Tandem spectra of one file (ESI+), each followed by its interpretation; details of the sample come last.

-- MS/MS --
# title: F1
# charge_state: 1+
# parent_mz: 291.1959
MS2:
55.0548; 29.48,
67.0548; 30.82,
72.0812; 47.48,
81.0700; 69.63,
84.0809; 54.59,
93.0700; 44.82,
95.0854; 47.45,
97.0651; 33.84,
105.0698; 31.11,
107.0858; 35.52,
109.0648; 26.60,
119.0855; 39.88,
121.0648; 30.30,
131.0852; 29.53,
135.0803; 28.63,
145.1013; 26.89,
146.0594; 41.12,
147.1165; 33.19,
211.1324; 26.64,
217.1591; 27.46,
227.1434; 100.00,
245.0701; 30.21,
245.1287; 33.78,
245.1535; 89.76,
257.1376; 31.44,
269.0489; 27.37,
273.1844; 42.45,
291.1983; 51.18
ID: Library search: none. Formula: undetermined. Precursor loses H2O to 273.1844, C2H6O to 245.1535. Fragments with one fitting formula: 147.1165 C11H15+, 145.1013 C11H13+, 131.0852 C10H11+, 121.0648 C8H9O+, 119.0855 C9H11+, 107.0858 C8H11+, 105.0698 C8H9+, 97.0651 C6H9O+, 95.0854 C7H11+, 93.0700 C7H9+, 84.0809 C5H10N+, 81.0700 C6H9+, 72.0812 C4H10N+, 67.0548 C5H7+, 55.0548 C4H7+. Possible markers: 84.0809 (lysine or pipecolate immonium). Eluted at 2.7 min.

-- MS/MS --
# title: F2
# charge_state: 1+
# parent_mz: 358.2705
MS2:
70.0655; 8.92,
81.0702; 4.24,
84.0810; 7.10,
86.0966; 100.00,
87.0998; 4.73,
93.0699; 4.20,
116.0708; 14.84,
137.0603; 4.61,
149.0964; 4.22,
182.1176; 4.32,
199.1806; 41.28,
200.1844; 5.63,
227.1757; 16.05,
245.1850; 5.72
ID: C18H36N3O4+; most likely C18H35N3O4 as [M+H]+. No structure assigned. Confidence 0.94. Eluted at 2.7 min.
Possible structures for C18H35N3O4 [M+H]+ (probability): Leu-leu-leu, CC(C)CC(N)C(=O)NC(CC(C)C)C(=O)NC(CC(C)C)C(=O)O (15%) | Ile-Ile-Ile, CCC(C)C(N)C(=O)NC(C(=O)NC(C(=O)O)C(C)CC)C(C)CC (4%) | something else (81%)
Assigned peaks: 70.0655 = C4H8N+ | 81.0702 = C6H9+ | 84.0810 = C5H10N+ | 86.0966 = C5H12N+ | 93.0699 = C7H9+ | 116.0708 = C5H10NO2+ | 137.0603 = C8H9O2+ | 149.0964 = C10H13O+ | 182.1176 = C10H16NO2+ | 199.1806 = C11H23N2O+ | 227.1757 = C12H23N2O2+ | 245.1850 = C12H25N2O3+

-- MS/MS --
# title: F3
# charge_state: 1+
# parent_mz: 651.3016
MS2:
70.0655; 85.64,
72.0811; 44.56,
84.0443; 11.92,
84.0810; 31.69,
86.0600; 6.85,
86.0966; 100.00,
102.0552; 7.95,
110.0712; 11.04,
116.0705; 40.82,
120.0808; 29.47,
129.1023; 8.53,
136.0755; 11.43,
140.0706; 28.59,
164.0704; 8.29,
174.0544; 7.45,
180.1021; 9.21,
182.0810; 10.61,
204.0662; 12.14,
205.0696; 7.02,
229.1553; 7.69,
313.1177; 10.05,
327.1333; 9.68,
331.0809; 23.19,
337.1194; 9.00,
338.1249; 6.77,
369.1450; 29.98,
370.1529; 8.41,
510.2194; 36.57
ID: Ion formula probably C34H43N4O9+. Another ion of the same compound would help confirm this. Confidence 0.66. Eluted at 2.8 min.
Assigned peaks: 70.0655 = C4H8N+ | 72.0811 = C4H10N+ | 84.0443 = C4H6NO+ | 84.0810 = C5H10N+ | 86.0600 = C4H8NO+ | 86.0966 = C5H12N+ | 102.0552 = C4H8NO2+ | 110.0712 = C5H8N3+ | 116.0705 = C5H10NO2+ | 120.0808 = C8H10N+ | 129.1023 = C6H13N2O+ | 136.0755 = C8H10NO+ | 140.0706 = C7H10NO2+ | 164.0704 = C9H10NO2+ | 174.0544 = C10H8NO2+ | 180.1021 = C10H14NO2+ | 182.0810 = C9H12NO3+ | 204.0662 = C11H10NO3+ | 229.1553 = C11H21N2O3+ | 313.1177 = C17H17N2O4+ | 327.1333 = C18H19N2O4+ | 337.1194 = C19H17N2O4+ | 338.1249 = C16H20NO7+ | 369.1450 = C20H21N2O5+

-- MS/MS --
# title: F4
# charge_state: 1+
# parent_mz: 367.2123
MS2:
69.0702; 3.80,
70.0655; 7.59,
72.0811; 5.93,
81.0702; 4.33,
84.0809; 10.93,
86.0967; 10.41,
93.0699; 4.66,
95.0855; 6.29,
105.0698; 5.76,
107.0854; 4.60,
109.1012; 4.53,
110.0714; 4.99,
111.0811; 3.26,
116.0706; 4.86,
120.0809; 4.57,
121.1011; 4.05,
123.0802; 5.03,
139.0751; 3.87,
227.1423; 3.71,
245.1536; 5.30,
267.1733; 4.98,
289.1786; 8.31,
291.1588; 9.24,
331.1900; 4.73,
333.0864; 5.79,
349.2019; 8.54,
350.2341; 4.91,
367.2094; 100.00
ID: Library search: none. Formula candidates: C21H27N4O2+ (score 0.87, explains 91%). If right, neutral C21H26N4O2, [M+H]+. Assuming C21H27N4O2+: peaks explained: 349.2019 C21H25N4O+, 331.1900 C21H23N4+, 291.1588 C18H19N4+, 267.1733 C19H23O+, 245.1536 C16H21O2+, 227.1423 C16H19O+, 139.0751 C8H11O2+, 123.0802 C8H11O+, 121.1011 C9H13+, 120.0809 C8H10N+, 116.0706 C5H10NO2+, 111.0811 C7H11O+, 110.0714 C5H8N3+, 109.1012 C8H13+, 107.0854 C8H11+, 105.0698 C8H9+, 95.0855 C7H11+, 93.0699 C7H9+, 86.0967 C5H12N+, 84.0809 C5H10N+, 81.0702 C6H9+, 72.0811 C4H10N+, 70.0655 C4H8N+, 69.0702 C5H9+. Precursor loses H2O to 349.2019, 2 H2O to 331.1900. Eluted at 2.8 min.

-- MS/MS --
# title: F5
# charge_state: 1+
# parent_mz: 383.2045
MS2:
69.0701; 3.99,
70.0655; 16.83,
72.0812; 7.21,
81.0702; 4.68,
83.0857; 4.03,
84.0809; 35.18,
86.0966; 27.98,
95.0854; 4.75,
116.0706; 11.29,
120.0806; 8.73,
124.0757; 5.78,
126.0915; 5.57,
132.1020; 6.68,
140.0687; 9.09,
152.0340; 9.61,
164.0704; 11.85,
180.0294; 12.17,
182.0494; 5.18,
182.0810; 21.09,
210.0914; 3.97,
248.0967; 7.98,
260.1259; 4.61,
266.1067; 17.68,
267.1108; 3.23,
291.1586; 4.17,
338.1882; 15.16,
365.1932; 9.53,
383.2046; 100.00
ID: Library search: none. Formula: undetermined. Precursor loses H2O to 365.1932. Fragments with one fitting formula: 132.1020 C6H14NO2+, 126.0915 C7H12NO+, 120.0806 C8H10N+, 116.0706 C5H10NO2+, 95.0854 C7H11+, 86.0966 C5H12N+, 84.0809 C5H10N+, 83.0857 C6H11+, 81.0702 C6H9+, 72.0812 C4H10N+, 70.0655 C4H8N+, 69.0701 C5H9+. Possible markers: 120.0806 (phenylalanine immonium), 86.0966 (leucine or isoleucine immonium), 84.0809 (lysine or pipecolate immonium). Eluted at 2.8 min.

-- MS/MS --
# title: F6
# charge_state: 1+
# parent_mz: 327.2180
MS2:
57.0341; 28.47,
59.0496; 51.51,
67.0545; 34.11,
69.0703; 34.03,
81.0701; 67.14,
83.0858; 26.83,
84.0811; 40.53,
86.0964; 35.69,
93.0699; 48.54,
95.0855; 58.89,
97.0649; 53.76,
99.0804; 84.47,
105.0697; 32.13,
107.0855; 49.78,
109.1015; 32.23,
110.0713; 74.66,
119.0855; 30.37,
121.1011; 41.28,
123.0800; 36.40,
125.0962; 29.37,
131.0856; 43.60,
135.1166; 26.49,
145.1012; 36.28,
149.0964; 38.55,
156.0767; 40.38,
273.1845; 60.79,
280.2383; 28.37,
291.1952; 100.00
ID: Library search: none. Formula: undetermined. Fragments with one fitting formula: 149.0964 C10H13O+, 135.1166 C10H15+, 125.0962 C8H13O+, 121.1011 C9H13+, 119.0855 C9H11+, 109.1015 C8H13+, 107.0855 C8H11+, 105.0697 C8H9+, 97.0649 C6H9O+, 95.0855 C7H11+, 93.0699 C7H9+, 86.0964 C5H12N+, 84.0811 C5H10N+, 83.0858 C6H11+, 81.0701 C6H9+, 69.0703 C5H9+, 67.0545 C5H7+, 59.0496 C3H7O+, 57.0341 C3H5O+. Possible markers: 86.0964 (leucine or isoleucine immonium), 84.0811 (lysine or pipecolate immonium). Eluted at 2.9 min.

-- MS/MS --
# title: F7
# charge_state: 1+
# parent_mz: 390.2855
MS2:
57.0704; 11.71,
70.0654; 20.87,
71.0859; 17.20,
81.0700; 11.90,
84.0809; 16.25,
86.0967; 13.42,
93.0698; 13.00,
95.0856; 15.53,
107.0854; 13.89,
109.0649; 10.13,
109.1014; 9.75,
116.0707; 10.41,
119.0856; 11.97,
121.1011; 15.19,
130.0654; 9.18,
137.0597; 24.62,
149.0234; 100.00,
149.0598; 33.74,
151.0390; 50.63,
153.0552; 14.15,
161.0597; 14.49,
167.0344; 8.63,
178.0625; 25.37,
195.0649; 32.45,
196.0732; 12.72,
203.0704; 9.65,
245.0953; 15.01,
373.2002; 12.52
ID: Ion formula probably C20H40NO6+. A better scan would help confirm this. Confidence 0.76. Eluted at 2.9 min.
Assigned peaks: 57.0704 = C4H9+ | 71.0859 = C5H11+ | 81.0700 = C6H9+ | 93.0698 = C7H9+ | 95.0856 = C7H11+ | 107.0854 = C8H11+ | 109.0649 = C7H9O+ | 109.1014 = C8H13+ | 119.0856 = C9H11+ | 121.1011 = C9H13+ | 137.0597 = C8H9O2+ | 149.0234 = C8H5O3+ | 149.0598 = C9H9O2+ | 151.0390 = C8H7O3+ | 153.0552 = C8H9O3+ | 161.0597 = C10H9O2+ | 167.0344 = C8H7O4+ | 178.0625 = C10H10O3+• | 195.0649 = C10H11O4+ | 196.0732 = C10H12O4+•

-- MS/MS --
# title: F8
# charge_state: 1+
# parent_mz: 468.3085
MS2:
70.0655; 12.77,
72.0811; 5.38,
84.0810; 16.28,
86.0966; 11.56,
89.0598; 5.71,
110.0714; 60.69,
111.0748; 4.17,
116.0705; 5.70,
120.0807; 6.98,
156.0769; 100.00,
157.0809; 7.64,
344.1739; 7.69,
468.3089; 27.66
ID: Ion formula probably C24H42N3O6+. Class: Carboxylic acids and derivatives. Confidence 0.76. Eluted at 2.9 min.
Assigned peaks: 70.0655 = C4H8N+ | 72.0811 = C4H10N+ | 84.0810 = C5H10N+ | 86.0966 = C5H12N+ | 110.0714 = C5H8N3+ | 116.0705 = C5H10NO2+ | 120.0807 = C8H10N+ | 156.0769 = C6H10N3O2+ | 468.3089 = C24H42N3O6+ (precursor)

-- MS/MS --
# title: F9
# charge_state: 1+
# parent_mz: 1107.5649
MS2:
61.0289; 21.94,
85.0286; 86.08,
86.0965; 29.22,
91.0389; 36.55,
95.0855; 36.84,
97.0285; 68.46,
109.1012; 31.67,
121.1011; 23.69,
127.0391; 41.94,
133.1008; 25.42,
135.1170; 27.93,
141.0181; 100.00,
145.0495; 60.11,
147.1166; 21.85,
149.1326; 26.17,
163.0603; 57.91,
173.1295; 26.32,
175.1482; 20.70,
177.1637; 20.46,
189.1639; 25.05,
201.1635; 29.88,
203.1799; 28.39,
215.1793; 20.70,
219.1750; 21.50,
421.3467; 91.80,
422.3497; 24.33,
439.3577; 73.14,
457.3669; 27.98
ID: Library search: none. Formula: undetermined. Fragments with one fitting formula: 149.1326 C11H17+, 147.1166 C11H15+, 135.1170 C10H15+, 133.1008 C10H13+, 127.0391 C6H7O3+, 121.1011 C9H13+, 109.1012 C8H13+, 97.0285 C5H5O2+, 95.0855 C7H11+, 91.0389 C3H7O3+, 86.0965 C5H12N+, 85.0286 C4H5O2+, 61.0289 C2H5O2+. Possible markers: 86.0965 (leucine or isoleucine immonium). Eluted at 3.0 min.

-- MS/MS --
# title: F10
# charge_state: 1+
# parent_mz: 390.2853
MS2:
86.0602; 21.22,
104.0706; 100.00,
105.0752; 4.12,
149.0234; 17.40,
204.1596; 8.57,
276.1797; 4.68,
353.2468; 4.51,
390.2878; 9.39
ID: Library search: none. Formula candidates: C20H40NO6+ (score 0.68, explains 89%). Assuming C20H40NO6+: fragment formulas: 276.1797 C13H26NO5+, 204.1596 C10H22NO3+, 149.0234 C8H5O3+. Eluted at 3.3 min.

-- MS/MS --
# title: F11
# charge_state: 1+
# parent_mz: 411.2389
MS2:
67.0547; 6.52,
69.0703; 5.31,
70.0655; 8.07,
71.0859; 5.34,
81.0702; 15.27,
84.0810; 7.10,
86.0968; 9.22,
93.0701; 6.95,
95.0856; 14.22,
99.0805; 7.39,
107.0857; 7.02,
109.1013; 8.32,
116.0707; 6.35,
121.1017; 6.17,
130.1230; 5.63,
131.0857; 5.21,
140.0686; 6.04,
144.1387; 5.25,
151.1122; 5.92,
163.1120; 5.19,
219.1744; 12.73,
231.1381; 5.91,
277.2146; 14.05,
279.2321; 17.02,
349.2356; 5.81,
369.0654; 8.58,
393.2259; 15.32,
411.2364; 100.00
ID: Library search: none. Formula: undetermined. Fragments with one fitting formula: 163.1120 C11H15O+, 151.1122 C10H15O+, 144.1387 C8H18NO+, 131.0857 C10H11+, 130.1230 C7H16NO+, 121.1017 C9H13+, 116.0707 C5H10NO2+, 109.1013 C8H13+, 107.0857 C8H11+, 99.0805 C6H11O+, 95.0856 C7H11+, 93.0701 C7H9+, 86.0968 C5H12N+, 84.0810 C5H10N+, 81.0702 C6H9+, 71.0859 C5H11+, 70.0655 C4H8N+, 69.0703 C5H9+, 67.0547 C5H7+. Possible markers: 86.0968 (leucine or isoleucine immonium), 84.0810 (lysine or pipecolate immonium), 70.0655 (proline immonium). Eluted at 3.3 min.

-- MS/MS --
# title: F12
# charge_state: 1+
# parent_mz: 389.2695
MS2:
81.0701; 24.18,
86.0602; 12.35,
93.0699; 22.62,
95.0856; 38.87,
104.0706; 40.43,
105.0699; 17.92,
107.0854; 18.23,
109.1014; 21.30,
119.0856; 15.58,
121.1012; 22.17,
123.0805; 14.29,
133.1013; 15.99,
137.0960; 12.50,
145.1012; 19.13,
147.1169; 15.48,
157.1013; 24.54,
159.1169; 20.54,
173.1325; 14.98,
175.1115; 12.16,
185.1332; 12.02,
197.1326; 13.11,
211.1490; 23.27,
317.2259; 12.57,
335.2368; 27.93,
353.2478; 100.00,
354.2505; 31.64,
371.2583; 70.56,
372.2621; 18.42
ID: Ion formula probably C24H37O4+. Class: Steroids and steroid derivatives. Confidence 0.76. Eluted at 3.4 min.
Assigned peaks: 81.0701 = C6H9+ | 93.0699 = C7H9+ | 95.0856 = C7H11+ | 105.0699 = C8H9+ | 107.0854 = C8H11+ | 109.1014 = C8H13+ | 119.0856 = C9H11+ | 121.1012 = C9H13+ | 123.0805 = C8H11O+ | 133.1013 = C10H13+ | 137.0960 = C9H13O+ | 145.1012 = C11H13+ | 147.1169 = C11H15+ | 157.1013 = C12H13+ | 159.1169 = C12H15+ | 173.1325 = C13H17+ | 175.1115 = C12H15O+ | 185.1332 = C14H17+ | 197.1326 = C15H17+ | 211.1490 = C16H19+ | 317.2259 = C24H29+ | 335.2368 = C24H31O+ | 353.2478 = C24H33O2+ | 371.2583 = C24H35O3+

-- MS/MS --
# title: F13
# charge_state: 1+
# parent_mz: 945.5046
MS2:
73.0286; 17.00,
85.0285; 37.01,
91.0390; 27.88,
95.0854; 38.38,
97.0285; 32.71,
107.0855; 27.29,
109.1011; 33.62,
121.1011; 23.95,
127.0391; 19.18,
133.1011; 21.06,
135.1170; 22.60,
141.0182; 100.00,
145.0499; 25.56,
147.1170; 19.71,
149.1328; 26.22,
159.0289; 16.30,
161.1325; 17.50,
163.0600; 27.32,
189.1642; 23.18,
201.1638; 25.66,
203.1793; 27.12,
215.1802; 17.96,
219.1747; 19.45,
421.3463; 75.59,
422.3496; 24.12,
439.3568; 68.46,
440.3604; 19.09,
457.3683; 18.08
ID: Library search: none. Formula: undetermined. Fragments with one fitting formula: 161.1325 C12H17+, 149.1328 C11H17+, 147.1170 C11H15+, 135.1170 C10H15+, 133.1011 C10H13+, 127.0391 C6H7O3+, 121.1011 C9H13+, 109.1011 C8H13+, 107.0855 C8H11+, 97.0285 C5H5O2+, 95.0854 C7H11+, 91.0390 C3H7O3+, 85.0285 C4H5O2+, 73.0286 C3H5O2+. Eluted at 3.4 min.

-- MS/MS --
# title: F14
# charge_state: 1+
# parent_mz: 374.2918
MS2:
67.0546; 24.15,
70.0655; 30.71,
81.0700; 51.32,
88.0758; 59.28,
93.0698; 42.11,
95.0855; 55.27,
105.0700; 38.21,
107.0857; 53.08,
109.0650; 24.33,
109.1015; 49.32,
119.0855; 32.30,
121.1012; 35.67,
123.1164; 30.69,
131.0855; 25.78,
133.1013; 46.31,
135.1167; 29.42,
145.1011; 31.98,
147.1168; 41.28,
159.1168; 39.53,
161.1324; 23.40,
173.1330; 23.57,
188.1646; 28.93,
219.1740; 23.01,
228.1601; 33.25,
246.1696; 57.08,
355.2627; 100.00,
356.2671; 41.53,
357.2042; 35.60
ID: Ion formula probably C20H40NO5+. Confidence 0.71. Eluted at 3.6 min.
Assigned peaks: 67.0546 = C5H7+ | 70.0655 = C4H8N+ | 81.0700 = C6H9+ | 88.0758 = C4H10NO+ | 93.0698 = C7H9+ | 95.0855 = C7H11+ | 105.0700 = C8H9+ | 107.0857 = C8H11+ | 109.0650 = C7H9O+ | 109.1015 = C8H13+ | 119.0855 = C9H11+ | 121.1012 = C9H13+ | 123.1164 = C9H15+ | 131.0855 = C10H11+ | 133.1013 = C10H13+ | 135.1167 = C10H15+ | 145.1011 = C11H13+ | 147.1168 = C11H15+ | 159.1168 = C12H15+ | 161.1324 = C12H17+ | 173.1330 = C13H17+ | 188.1646 = C10H22NO2+ | 228.1601 = C12H22NO3+ | 246.1696 = C12H24NO4+

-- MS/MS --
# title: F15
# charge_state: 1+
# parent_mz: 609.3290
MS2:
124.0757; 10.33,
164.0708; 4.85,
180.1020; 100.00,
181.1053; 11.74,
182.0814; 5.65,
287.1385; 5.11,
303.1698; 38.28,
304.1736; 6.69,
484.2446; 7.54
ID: C33H45N4O7+; most likely C33H44N4O7 as [M+H]+. No structure assigned. Confidence 0.87. Eluted at 3.7 min.
Possible structures for C33H44N4O7 [M+H]+ (probability): CCC1=C(C)C(Cc2[nH]c(Cc3[nH]c(CC4NC(=O)C(C)=C4CCO)c(C)c3CCC(=O)O)c(CCC(=O)O)c2C)NC1=O (30%) | CC=C1C(=O)NC(Cc2[nH]c(Cc3[nH]c(=CC4NC(=O)C(C)C4CC)c(=CO)c3CCC(=O)O)c(CCC(=O)O)c2C)C1C (4%) | CCC1C(=O)NC(Cc2[nH]c(Cc3[nH]c(C=C4NC(=O)C(C)C4CC)c(C)c3CCC(=O)O)c(CCC(=O)O)c2C)C1=CO (4%) | something else (62%)
Assigned peaks: 124.0757 = C7H10NO+ | 164.0708 = C9H10NO2+ | 180.1020 = C10H14NO2+ | 182.0814 = C9H12NO3+ | 287.1385 = C16H19N2O3+ | 303.1698 = C17H23N2O3+ | 484.2446 = C26H34N3O6+

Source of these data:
Sample origin: Mus musculus
MS platform: Q Exactive
Preparation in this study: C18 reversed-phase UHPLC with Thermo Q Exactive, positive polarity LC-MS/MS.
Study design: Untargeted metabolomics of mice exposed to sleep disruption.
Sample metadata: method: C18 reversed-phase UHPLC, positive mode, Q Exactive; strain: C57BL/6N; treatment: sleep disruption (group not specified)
Project: ONR MouseStudy
